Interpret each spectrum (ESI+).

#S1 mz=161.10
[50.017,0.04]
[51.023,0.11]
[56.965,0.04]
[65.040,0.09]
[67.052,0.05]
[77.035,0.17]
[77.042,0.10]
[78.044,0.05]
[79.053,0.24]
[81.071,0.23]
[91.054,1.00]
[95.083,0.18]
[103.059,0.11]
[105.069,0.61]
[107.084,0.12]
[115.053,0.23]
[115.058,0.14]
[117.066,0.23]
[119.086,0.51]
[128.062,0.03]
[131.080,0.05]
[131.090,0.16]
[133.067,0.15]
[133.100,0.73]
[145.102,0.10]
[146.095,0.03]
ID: Formula: undetermined. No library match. RT = 18.3 min

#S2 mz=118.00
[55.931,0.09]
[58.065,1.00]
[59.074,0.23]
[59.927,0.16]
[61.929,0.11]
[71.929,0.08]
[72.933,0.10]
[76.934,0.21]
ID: Reads as inorganic or metal-containing ion. A better scan would help confirm this. RT = 18.3 min

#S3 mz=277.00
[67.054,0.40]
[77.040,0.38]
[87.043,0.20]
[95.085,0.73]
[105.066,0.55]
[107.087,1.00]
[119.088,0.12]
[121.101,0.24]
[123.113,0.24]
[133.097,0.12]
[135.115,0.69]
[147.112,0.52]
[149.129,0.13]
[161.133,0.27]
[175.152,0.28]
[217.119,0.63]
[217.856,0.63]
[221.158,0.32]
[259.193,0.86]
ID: Formula: undetermined. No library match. RT = 18.3 min

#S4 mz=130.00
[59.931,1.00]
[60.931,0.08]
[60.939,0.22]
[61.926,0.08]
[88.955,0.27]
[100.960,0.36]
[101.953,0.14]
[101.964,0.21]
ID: Reads as inorganic or metal-containing ion. RT = 18.3 min

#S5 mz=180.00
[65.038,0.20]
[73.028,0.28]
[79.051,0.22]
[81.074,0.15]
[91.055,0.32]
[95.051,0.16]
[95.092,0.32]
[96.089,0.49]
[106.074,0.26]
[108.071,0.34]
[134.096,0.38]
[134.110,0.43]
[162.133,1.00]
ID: Formula: undetermined. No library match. RT = 18.3 min

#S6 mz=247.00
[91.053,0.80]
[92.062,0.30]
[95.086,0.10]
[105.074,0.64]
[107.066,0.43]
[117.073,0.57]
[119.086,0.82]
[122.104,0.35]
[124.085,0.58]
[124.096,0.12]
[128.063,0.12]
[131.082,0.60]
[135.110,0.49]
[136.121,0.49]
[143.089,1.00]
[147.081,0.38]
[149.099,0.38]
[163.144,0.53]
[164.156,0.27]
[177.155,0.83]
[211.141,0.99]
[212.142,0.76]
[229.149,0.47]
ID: Reads as inorganic or metal-containing ion. A better scan would help confirm this. RT = 18.3 min

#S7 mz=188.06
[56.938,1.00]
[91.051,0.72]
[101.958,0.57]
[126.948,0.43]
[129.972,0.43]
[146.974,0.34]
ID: Reads as inorganic or metal-containing ion. A better scan would help confirm this. The spectrum may be mixed. RT = 18.3 min

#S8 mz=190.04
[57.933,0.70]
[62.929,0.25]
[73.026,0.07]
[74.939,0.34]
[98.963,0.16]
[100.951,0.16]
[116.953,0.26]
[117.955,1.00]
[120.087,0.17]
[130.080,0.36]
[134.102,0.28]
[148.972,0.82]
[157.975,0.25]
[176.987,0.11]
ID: Reads as inorganic or metal-containing ion. RT = 18.3 min

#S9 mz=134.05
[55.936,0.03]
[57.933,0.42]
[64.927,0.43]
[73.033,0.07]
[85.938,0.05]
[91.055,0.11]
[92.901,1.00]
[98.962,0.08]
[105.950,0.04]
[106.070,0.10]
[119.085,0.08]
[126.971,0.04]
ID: Reads as inorganic or metal-containing ion. RT = 18.3 min

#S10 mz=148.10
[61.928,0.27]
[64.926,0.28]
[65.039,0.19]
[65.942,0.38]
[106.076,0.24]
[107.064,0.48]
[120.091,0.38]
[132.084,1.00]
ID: Reads as inorganic or metal-containing ion. A better scan would help confirm this. RT = 18.3 min

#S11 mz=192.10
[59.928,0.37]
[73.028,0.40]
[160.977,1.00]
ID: Reads as inorganic or metal-containing ion. A better scan would help confirm this. RT = 18.3 min

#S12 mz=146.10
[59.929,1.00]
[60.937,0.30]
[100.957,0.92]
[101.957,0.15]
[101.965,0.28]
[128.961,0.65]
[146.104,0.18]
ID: Reads as inorganic or metal-containing ion. RT = 18.3 min

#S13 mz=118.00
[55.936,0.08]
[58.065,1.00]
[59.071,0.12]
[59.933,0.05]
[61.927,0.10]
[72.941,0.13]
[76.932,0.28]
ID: Reads as inorganic or metal-containing ion. A better scan would help confirm this. RT = 18.3 min

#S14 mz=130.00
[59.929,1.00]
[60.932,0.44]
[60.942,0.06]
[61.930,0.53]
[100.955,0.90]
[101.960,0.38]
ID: Reads as inorganic or metal-containing ion. RT = 18.3 min

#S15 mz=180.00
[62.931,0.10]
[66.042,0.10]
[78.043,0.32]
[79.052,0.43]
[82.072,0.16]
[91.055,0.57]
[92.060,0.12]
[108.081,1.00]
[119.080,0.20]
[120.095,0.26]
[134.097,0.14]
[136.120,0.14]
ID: Formula: undetermined. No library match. RT = 18.3 min

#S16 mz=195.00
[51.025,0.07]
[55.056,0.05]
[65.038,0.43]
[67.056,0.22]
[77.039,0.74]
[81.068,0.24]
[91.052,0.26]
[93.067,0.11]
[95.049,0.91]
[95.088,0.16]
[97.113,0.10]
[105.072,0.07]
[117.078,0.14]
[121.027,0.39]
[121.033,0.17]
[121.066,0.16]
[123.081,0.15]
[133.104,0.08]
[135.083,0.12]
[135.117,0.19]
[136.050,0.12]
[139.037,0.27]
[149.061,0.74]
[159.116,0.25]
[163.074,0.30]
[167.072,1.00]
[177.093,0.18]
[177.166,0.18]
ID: Formula: undetermined. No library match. RT = 18.3 min

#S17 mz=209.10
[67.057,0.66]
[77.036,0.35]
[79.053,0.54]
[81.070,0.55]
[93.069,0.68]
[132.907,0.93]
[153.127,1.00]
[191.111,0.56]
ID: Reads as inorganic or metal-containing ion. A better scan would help confirm this. RT = 18.3 min

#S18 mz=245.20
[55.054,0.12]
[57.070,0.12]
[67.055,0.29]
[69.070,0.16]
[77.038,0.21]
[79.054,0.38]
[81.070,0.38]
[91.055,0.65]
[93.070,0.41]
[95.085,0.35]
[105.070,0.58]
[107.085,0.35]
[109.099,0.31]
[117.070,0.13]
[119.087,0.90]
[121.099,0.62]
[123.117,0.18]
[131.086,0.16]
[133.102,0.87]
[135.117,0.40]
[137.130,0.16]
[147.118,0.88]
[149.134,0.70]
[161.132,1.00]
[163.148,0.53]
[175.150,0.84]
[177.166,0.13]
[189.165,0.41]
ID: Reads as inorganic or metal-containing ion. A better scan would help confirm this. RT = 18.3 min

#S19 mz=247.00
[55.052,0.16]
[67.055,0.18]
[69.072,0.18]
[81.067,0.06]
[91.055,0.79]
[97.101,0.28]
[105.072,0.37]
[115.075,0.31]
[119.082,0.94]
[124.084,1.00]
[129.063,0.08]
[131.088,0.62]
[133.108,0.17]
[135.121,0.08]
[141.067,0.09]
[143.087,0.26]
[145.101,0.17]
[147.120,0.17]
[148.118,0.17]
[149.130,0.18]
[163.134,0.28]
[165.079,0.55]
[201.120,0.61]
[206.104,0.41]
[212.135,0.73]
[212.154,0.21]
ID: Reads as inorganic or metal-containing ion. A better scan would help confirm this. RT = 18.3 min

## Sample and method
Organism or sample type: Mus musculus
MS platform: ABI Sciex 5600 TripleTOF
Treatment: PCB126
Genotype: wild type
Material: serum
Dataset: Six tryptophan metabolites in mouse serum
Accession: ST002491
